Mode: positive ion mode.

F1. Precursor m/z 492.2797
**high (over 30%)** 175.1478 [C13H19+]
**mid (10 to 30%)** 176.1542 415.2346 416.2348 444.1469
**low (up to 10%)** 97.0632 117.0705 [C9H9+] 119.0853 [C9H11+] 133.1014 193.1596 215.1754 233.1916 235.1720 355.2090 [C19H31O6+ loss of C4H11NO4] 420.1798 421.1327 426.1445 449.1505
-> Ion C23H42NO10+, likely [M+NH4]+ of C23H38O10; structure open. This scan alone may not settle the call. Confidence 0.87. Retention 5.4 min.

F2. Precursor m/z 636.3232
**high (over 30%)** 199.1480 [C15H19+] 259.1689 [C17H23O2+] 559.2766 [C27H43O12+ loss of C2H7NO2]
**mid (10 to 30%)** 129.0728 145.1053 147.1191 157.1045 200.1477 257.1873 260.1695 319.1863 320.1998 [C22H26NO+] 459.2379 [C26H35O7+ loss of C3H15NO7] 497.2730 [C26H41O9+ loss of C3H9NO5] 557.3015 560.2798 579.2714 581.2621
-> Tentative composition C29H50NO14+. This ion alone may not settle the call. Confidence 0.62. Retention 5.3 min.

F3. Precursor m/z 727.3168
**high (over 30%)** 725.3331 727.3186 [precursor]
**mid (10 to 30%)** 225.1636 [C17H21+] 285.1856 [C19H25O2+] 357.1499 548.2593 [C27H41NaO10+•] 665.3258 666.3160 667.2913 [C31H48NaO14+ loss of C2H4O2]
**low (up to 10%)** 133.1052 157.0999 [C12H13+] 169.1012 [C13H13+] 181.1005 [C14H13+] 283.2077 371.1646 605.2766 646.3093 668.3145
-> Tentative composition C33H52NaO16+. This scan alone may not settle the call. Confidence 0.71. Retention 5.4 min.

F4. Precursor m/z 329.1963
**high (over 30%)** 149.1319 [C11H17+ loss of C6H12O6]
**mid (10 to 30%)** 93.0699 [C7H9+] 107.0856 [C8H11+] 150.1351
**low (up to 10%)** 79.0545 [C6H7+] 81.0702 91.0549 108.0875 121.1000 [C9H13+] 167.1411 209.1559 227.1650 [C13H23O3+ loss of C4H6O3] 269.1714 329.1960 [precursor]
-> Ion C17H29O6+, likely [M+H]+ of C17H28O6; structure open. Likely class: Carboxylic acids and derivatives. Confidence 0.90. Retention 5.2 min.

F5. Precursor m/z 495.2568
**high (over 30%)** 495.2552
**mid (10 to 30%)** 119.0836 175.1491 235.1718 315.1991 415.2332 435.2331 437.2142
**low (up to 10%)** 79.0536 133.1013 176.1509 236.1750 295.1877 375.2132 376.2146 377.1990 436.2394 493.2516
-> Tentative composition C24H40NaO9+. This scan alone may not settle the call. Retention 5.3 min.

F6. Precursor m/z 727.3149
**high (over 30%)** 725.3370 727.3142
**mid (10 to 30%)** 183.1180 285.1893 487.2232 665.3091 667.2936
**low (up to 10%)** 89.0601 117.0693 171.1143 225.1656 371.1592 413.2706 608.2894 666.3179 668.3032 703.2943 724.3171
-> Tentative composition C33H52NaO16+. This scan alone may not settle the call. Retention 5.4 min.

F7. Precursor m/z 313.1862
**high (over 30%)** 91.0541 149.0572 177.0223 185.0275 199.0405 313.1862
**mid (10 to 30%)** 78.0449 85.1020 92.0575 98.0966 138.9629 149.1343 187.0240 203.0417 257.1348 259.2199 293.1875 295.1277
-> By mass alone: 98.0966 C6H12N+, 91.0541 C7H7+. Often a marker: 91.0541 (benzyl or tropylium); isomers are possible. Retention 5.3 min.

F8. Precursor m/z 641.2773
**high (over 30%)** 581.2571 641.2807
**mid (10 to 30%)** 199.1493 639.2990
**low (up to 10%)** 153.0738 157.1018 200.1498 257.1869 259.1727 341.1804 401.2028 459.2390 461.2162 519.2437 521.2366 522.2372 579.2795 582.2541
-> Tentative composition C29H46NaO14+. This scan alone may not settle the call. Retention 5.2 min.

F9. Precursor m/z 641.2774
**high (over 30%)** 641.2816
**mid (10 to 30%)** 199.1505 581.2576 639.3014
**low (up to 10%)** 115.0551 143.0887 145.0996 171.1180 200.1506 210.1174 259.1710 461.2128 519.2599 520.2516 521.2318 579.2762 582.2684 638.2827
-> Mass differences fit C2H4O2 to 581.2576, C6H12O6 to 461.2128. Retention 5.3 min.

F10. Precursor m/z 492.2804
**high (over 30%)** 175.1484 [C13H19+] 415.2341 [C21H35O8+ loss of C2H7NO2]
**mid (10 to 30%)** 176.1533
**low (up to 10%)** 119.0854 [C9H11+] 131.0853 133.1014 147.1149 235.1765 293.2095 353.2367 355.2139 375.2122 416.2424 426.1372 435.2436 437.2155 444.1496 492.2820 [precursor]
-> Ion C23H42NO10+, likely [M+NH4]+ of C23H38O10; structure open. Likely class: Carboxylic acids and derivatives. Confidence 0.84. Retention 5.4 min.
Structure candidates for C23H38O10 [M+NH4]+, most likely first: (4,6,7,9-tetraacetyloxy-5-propyldecan-2-yl) acetate, CCCC(C(CC(C)OC(C)=O)OC(C)=O)C(OC(C)=O)C(CC(C)OC(C)=O)OC(C)=O (9%); CCCC(CC(CC(CC(CC(C)OC(C)=O)OC(C)=O)OC(C)=O)OC(C)=O)OC(C)=O (in silico) (5%); not listed (86%)

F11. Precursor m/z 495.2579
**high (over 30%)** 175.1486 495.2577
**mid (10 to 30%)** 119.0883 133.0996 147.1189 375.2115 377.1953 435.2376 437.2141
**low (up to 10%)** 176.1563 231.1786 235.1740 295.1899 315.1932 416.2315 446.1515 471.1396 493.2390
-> Tentative composition C26H39O9+. This scan alone may not settle the call. Retention 5.3 min.

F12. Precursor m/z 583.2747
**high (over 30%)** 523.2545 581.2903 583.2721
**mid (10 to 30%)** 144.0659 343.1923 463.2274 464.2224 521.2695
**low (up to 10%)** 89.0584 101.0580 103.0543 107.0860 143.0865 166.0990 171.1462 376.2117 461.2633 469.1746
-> Tentative composition C27H44NaO12+. This scan alone may not settle the call. Retention 5.4 min.

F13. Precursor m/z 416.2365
**high (over 30%)** 175.1487 [C13H19+]
**mid (10 to 30%)** 119.0842 133.1020
**low (up to 10%)** 81.0681 91.0555 95.0861 [C7H11+] 97.1045 105.0690 121.1014 147.1175 [C11H15+] 176.1506 354.2433 416.2345 [precursor]
-> Tentatively Cc1cc(C(C)(C)C)cc(C)c1CN1CCN(c2ccc(S(N)(=O)=O)cc2)CC1 (C23H33N3O2S, [M+H]+). Confidence 0.52. Retention 5.4 min.
Structure candidates for C23H33N3O2S [M+H]+, most likely first: Cc1cc(C(C)(C)C)cc(C)c1CN1CCN(c2ccc(S(N)(=O)=O)cc2)CC1 (52%); not listed (48%)

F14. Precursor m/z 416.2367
**high (over 30%)** 175.1472 [C13H19+]
**mid (10 to 30%)** 119.0851 [C9H11+] 133.1019 176.1523
**low (up to 10%)** 91.0544 [C7H7+] 95.0851 [C7H11+] 105.0712 107.0869 109.0985 117.0690 [C9H9+] 134.1066 147.1178 178.0977 193.1559 355.2099 391.2319 410.1547 416.2310 [precursor]
-> Tentatively Cc1cc(C(C)(C)C)cc(C)c1CN1CCN(c2ccc(S(N)(=O)=O)cc2)CC1 (C23H33N3O2S, [M+H]+). Confidence 0.51. Retention 5.4 min.
Structure candidates for C23H33N3O2S [M+H]+, most likely first: Cc1cc(C(C)(C)C)cc(C)c1CN1CCN(c2ccc(S(N)(=O)=O)cc2)CC1 (51%); not listed (49%)

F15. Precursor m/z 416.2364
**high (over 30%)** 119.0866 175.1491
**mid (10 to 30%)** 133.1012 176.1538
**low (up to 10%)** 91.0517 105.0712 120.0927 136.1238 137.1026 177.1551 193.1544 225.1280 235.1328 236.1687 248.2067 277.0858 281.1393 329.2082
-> Tentative composition C23H34N3O2S+. This scan alone may not settle the call. Retention 5.4 min.

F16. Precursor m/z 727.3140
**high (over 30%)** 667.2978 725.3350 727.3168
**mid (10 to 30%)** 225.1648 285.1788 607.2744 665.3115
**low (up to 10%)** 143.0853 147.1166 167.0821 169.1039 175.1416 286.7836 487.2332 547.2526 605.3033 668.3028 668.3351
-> Tentative composition C33H52NaO16+. This scan alone may not settle the call. Retention 5.4 min.

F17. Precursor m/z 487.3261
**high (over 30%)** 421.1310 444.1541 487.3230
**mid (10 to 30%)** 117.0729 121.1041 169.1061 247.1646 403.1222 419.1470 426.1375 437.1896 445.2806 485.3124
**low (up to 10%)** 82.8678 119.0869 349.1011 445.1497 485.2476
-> Not annotated. Retention 5.3 min.

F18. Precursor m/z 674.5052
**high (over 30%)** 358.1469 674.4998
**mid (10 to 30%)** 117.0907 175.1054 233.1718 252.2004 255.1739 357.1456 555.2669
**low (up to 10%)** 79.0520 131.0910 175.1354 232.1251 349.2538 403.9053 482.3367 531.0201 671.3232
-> Tentative composition C33H72NO12+. This scan alone may not settle the call. Retention 5.3 min.

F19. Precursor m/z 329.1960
**high (over 30%)** 149.1321 [C11H17+ loss of C6H12O6]
**mid (10 to 30%)** 93.0699 [C7H9+] 107.0852 [C8H11+]
**low (up to 10%)** 79.0553 81.0700 95.0871 105.0691 121.0988 133.1025 150.1354 151.1391 167.1417 [C11H19O+ loss of C6H10O5] 189.1643 269.1730
-> Ion C17H29O6+, likely [M+H]+ of C17H28O6; structure open. Likely class: Carboxylic acids and derivatives. Confidence 0.89. Retention 5.2 min.

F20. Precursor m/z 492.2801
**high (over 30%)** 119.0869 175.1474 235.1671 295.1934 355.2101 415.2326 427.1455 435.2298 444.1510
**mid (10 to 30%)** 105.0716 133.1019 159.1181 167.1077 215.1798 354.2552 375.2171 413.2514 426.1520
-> Tentative composition C23H42NO10+. Retention 5.3 min.

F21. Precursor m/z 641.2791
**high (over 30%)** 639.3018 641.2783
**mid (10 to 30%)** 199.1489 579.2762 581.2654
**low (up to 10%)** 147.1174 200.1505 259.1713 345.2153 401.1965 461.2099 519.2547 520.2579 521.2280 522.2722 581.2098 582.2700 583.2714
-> Tentative composition C29H46NaO14+. This scan alone may not settle the call. Retention 5.3 min.

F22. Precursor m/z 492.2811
**high (over 30%)** 175.1478 [C13H19+] 415.2357
**mid (10 to 30%)** 119.0848 [C9H11+] 176.1522 355.2111 [C19H31O6+ loss of C4H11NO4] 416.2345
**low (up to 10%)** 105.0699 [C8H9+] 120.0888 133.1029 147.1197 233.1919 235.1674 [C15H23O2+] 293.2143 295.1916 375.2172 [C22H31O5+ loss of CH11NO5] 413.2512 435.2321 444.1482
-> Ion C23H42NO10+, likely [M+NH4]+ of C23H38O10; structure open. Likely class: Carboxylic acids and derivatives. Confidence 0.85. Retention 5.4 min.
Structure candidates for C23H38O10 [M+NH4]+, most likely first: (4,6,7,9-tetraacetyloxy-5-propyldecan-2-yl) acetate, CCCC(C(CC(C)OC(C)=O)OC(C)=O)C(OC(C)=O)C(CC(C)OC(C)=O)OC(C)=O (9%); CCCC(CC(CC(CC(CC(C)OC(C)=O)OC(C)=O)OC(C)=O)OC(C)=O)OC(C)=O (in silico) (5%); not listed (86%)

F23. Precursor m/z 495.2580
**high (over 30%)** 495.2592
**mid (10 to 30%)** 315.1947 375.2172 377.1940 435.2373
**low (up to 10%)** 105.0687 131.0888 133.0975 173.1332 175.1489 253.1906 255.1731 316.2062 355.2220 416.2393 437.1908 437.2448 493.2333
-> Mass differences fit C2H4O2 to 435.2373, C6H12O6 to 315.1947. Retention 5.3 min.

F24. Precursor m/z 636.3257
**high (over 30%)** 199.1483 [C15H19+] 259.1722 559.2747 [C27H43O12+ loss of C2H7NO2]
**mid (10 to 30%)** 95.0848 [C7H11+] 117.0688 [C9H9+] 142.0826 143.0864 157.0999 [C12H13+] 159.1171 [C12H15+] 199.1191 260.1638 [C16H22NO2+] 319.1877 499.2668 557.3062 579.2808 581.2624 633.3692 636.3201 [precursor]
-> Tentative composition C29H50NO14+. This ion alone may not settle the call. Confidence 0.51. Retention 5.2 min.

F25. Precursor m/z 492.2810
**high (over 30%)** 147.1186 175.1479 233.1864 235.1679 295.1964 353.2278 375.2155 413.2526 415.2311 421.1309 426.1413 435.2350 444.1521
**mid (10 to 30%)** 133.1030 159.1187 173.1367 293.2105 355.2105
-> The ion is C23H42NO10+. This scan alone may not settle the call. Much of the strong signal is not assigned to this ion. Retention 5.3 min.

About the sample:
Organism: Homo sapiens
Mass spectrometer: maXis impact HD
Preparation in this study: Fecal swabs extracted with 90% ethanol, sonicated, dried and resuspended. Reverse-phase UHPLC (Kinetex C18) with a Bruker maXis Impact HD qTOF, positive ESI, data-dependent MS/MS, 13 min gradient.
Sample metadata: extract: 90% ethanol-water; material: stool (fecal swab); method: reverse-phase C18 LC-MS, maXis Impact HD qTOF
Title: American Gut Phase 1 - Metabolomics
Tags: human, stool, fecal, metabolome
